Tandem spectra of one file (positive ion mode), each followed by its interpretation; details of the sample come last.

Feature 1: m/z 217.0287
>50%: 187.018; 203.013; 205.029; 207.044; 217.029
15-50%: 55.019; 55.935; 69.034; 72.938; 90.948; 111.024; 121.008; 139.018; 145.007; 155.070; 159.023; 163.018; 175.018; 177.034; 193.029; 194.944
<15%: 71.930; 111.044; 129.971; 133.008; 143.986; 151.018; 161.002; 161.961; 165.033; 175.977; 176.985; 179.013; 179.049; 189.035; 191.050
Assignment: Neutral losses: CO to 189.035, CH2O to 187.018, C2H2O to 175.018. Low-mass fragments fit 111.044 C6H7O2+, 69.034 C4H5O+. No confident formula. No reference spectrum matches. RT 1.3 min.

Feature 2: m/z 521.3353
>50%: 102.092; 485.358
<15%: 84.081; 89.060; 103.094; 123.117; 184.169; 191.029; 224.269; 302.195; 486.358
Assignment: Low-mass fragments fit 123.117 C9H15+, 102.092 C5H12NO+, 89.060 C4H9O2+. No confident formula. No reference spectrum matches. RT 1.3 min.

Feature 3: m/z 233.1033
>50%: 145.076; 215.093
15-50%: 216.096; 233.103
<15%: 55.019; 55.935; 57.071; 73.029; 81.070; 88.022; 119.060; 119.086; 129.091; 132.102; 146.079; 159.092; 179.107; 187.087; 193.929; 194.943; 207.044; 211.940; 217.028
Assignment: C11H13N4O2+; most likely C11H12N4O2 as [M+H]+. No structure assigned. (p = 0.81). RT 1.3 min.
Peak formulas, by exact mass: m/z 55.019 C3H3O+ | m/z 57.071 C4H9+ | m/z 73.029 C3H5O2+ | m/z 81.070 C6H9+ | m/z 119.060 C7H7N2+ | m/z 119.086 C9H11+ | m/z 145.076 C9H9N2+ loss of C2H4N2O2 | m/z 159.092 C10H11N2+ loss of CH2N2O2 | m/z 215.093 C11H11N4O+ loss of H2O | m/z 233.103 C11H13N4O2+ precursor

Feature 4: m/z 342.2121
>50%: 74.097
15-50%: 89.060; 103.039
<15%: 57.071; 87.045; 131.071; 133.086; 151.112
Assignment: Best ion formula, uncertain: C14H32NO8+. (p = 0.60). RT 1.4 min.
Peak formulas, by exact mass: m/z 57.071 C4H9+ | m/z 87.045 C4H7O2+ | m/z 89.060 C4H9O2+ | m/z 103.039 C4H7O3+ | m/z 131.071 C6H11O3+ | m/z 133.086 C6H13O3+ | m/z 151.112 C10H15O+

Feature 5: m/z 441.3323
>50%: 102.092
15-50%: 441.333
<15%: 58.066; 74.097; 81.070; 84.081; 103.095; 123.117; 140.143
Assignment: C24H45N2O5+; most likely C24H44N2O5 as [M+H]+. No structure assigned. Likely class: Piperidines. (p = 0.88). RT 1.4 min.
Chance of each structure for C24H44N2O5 [M+H]+: CC1(C)CC(OC(=O)CCC(=O)OC2CC(C)(C)N(CCO)C(C)(C)C2)CC(C)(C)N1 (in silico) (16%) | none of these (84%)
Peak formulas, by exact mass: m/z 58.066 C3H8N+ | m/z 74.097 C4H12N+ | m/z 81.070 C6H9+ | m/z 84.081 C5H10N+ | m/z 102.092 C5H12NO+ | m/z 123.117 C9H15+ | m/z 140.143 C9H18N+ | m/z 441.333 C24H45N2O5+ precursor

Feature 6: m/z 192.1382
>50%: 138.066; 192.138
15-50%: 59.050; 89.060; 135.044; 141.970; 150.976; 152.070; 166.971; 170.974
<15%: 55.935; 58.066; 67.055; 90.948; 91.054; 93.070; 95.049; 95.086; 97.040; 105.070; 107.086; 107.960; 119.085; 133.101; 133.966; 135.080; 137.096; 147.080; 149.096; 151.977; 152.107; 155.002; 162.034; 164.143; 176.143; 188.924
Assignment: Best ion formula, uncertain: C12H18NO+. Much of the strong signal is not assigned to this ion. RT 1.4 min.

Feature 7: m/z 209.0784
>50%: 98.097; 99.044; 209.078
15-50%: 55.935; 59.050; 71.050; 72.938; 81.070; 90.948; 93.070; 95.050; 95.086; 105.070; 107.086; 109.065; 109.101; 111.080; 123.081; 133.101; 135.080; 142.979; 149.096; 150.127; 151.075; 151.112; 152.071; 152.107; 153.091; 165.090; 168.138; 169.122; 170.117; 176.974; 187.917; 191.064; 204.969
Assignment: Neutral losses: CO2 to 165.090. Low-mass fragments fit 123.081 C8H11O+, 111.080 C7H11O+, 109.101 C8H13+, 109.065 C7H9O+, 107.086 C8H11+, 99.044 C5H7O2+, 95.086 C7H11+, 95.050 C6H7O+, 93.070 C7H9+, 81.070 C6H9+, 71.050 C4H7O+, 59.050 C3H7O+. No confident formula. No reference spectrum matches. RT 1.5 min.

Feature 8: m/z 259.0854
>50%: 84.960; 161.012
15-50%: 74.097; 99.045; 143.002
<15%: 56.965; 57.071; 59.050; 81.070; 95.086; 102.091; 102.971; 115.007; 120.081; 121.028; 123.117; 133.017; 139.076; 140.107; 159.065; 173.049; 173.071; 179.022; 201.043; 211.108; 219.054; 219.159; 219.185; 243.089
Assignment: Low-mass fragments fit 139.076 C8H11O2+, 121.028 C7H5O2+, 102.091 C5H12NO+, 99.045 C5H7O2+, 74.097 C4H12N+. No confident formula. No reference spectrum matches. RT 1.5 min.

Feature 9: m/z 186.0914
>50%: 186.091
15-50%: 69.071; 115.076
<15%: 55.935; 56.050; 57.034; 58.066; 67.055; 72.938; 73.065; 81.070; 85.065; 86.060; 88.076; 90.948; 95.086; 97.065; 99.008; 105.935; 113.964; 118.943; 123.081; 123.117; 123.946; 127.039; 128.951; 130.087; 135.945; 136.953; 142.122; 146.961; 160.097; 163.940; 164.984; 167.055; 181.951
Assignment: Low-mass fragments fit 123.117 C9H15+, 85.065 C5H9O+, 81.070 C6H9+, 69.071 C5H9+, 67.055 C5H7+, 58.066 C3H8N+, 57.034 C3H5O+, 56.050 C3H6N+. No confident formula. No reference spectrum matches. RT 1.5 min.

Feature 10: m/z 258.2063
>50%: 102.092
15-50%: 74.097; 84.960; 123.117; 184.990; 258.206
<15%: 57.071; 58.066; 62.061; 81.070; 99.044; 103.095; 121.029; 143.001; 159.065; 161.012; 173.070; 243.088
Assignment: C14H28NO3+; most likely C14H27NO3 as [M+H]+. No structure assigned. (p = 0.82). RT 1.5 min.
Peak formulas, by exact mass: m/z 57.071 C4H9+ | m/z 58.066 C3H8N+ | m/z 62.061 C2H8NO+ | m/z 74.097 C4H12N+ | m/z 81.070 C6H9+ | m/z 99.044 C5H7O2+ | m/z 102.092 C5H12NO+ | m/z 123.117 C9H15+ | m/z 258.206 C14H28NO3+ precursor

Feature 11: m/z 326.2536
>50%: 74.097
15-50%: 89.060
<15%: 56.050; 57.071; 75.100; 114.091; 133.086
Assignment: Best ion formula, uncertain: C15H36NO6+. The call may need more than this one scan. (p = 0.72). RT 1.5 min.
Peak formulas, by exact mass: m/z 57.071 C4H9+ | m/z 89.060 C4H9O2+ | m/z 133.086 C6H13O3+

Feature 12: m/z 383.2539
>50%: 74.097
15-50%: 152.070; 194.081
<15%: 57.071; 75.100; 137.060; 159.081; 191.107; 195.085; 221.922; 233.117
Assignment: Best ion formula, uncertain: C20H35N2O5+. Another ion of the same compound would help confirm this. (p = 0.62). RT 1.5 min.
Peak formulas, by exact mass: m/z 57.071 C4H9+ | m/z 74.097 C4H12N+ | m/z 137.060 C8H9O2+ | m/z 152.070 C8H10NO2+ | m/z 159.081 C11H11O+ | m/z 191.107 C12H15O2+ | m/z 194.081 C10H12NO3+

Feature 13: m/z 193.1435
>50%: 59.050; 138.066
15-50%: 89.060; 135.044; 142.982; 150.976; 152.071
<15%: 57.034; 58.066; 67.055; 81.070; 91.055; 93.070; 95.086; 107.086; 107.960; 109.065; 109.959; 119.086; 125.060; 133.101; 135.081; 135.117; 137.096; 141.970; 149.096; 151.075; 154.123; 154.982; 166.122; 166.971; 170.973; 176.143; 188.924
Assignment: Best ion formula, uncertain: C9H21O4+. Much of the strong signal is not assigned to this ion. RT 1.6 min.

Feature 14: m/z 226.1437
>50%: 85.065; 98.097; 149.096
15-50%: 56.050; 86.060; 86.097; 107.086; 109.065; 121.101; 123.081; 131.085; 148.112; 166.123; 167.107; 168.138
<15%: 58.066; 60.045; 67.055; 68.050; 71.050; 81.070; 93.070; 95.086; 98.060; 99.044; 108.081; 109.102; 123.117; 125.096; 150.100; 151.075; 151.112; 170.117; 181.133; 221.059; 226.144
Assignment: Best ion formula, uncertain: C12H20NO3+. (p = 0.90). RT 1.6 min.
Peak formulas, by exact mass: m/z 56.050 C3H6N+ | m/z 58.066 C3H8N+ | m/z 60.045 C2H6NO+ | m/z 67.055 C5H7+ | m/z 68.050 C4H6N+ | m/z 71.050 C4H7O+ | m/z 81.070 C6H9+ | m/z 85.065 C5H9O+ | m/z 86.060 C4H8NO+ | m/z 86.097 C5H12N+ | m/z 93.070 C7H9+ | m/z 95.086 C7H11+ | m/z 98.060 C5H8NO+ | m/z 98.097 C6H12N+ | m/z 99.044 C5H7O2+ | m/z 107.086 C8H11+ | m/z 108.081 C7H10N+ | m/z 109.065 C7H9O+ | m/z 109.102 C8H13+ | m/z 121.101 C9H13+ | m/z 123.081 C8H11O+ | m/z 123.117 C9H15+ | m/z 125.096 C8H13O+ | m/z 131.085 C10H11+ loss of C2H9NO3 | m/z 148.112 C10H14N+ loss of C2H6O3 | m/z 149.096 C10H13O+ loss of C2H7NO2 | m/z 151.075 C9H11O2+ loss of C3H9NO | m/z 151.112 C10H15O+ loss of C2H5NO2 | m/z 166.123 C10H16NO+ loss of C2H4O2 | m/z 167.107 C10H15O2+ loss of C2H5NO | m/z 168.138 C10H18NO+ loss of C2H2O2 | m/z 226.144 C12H20NO3+ precursor

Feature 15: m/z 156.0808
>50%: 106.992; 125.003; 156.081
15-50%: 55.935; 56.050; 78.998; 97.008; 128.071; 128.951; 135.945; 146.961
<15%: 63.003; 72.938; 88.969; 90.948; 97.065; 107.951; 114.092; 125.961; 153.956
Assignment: Neutral losses: C3H9N to 97.008. No confident formula. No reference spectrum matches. RT 1.6 min.

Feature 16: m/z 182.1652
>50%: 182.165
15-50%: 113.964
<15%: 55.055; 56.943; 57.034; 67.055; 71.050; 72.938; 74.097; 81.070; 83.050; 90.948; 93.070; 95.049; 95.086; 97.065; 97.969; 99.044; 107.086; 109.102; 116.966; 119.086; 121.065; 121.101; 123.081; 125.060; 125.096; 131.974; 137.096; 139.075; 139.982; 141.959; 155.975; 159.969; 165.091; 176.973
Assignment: Low-mass fragments fit 125.096 C8H13O+, 121.101 C9H13+, 109.102 C8H13+, 107.086 C8H11+, 95.086 C7H11+, 93.070 C7H9+, 81.070 C6H9+, 74.097 C4H12N+, 67.055 C5H7+, 55.055 C4H7+. No confident formula. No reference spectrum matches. RT 1.6 min.

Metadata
Source given for the study: environmental samples
MS platform: Q Exactive HF
Preparation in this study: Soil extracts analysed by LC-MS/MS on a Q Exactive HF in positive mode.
Material: forest soil
Setting: forest
Method: positive mode LC-MS/MS, Q Exactive HF
Data set: Tuebingen Forest Soil Meta-Metabolome
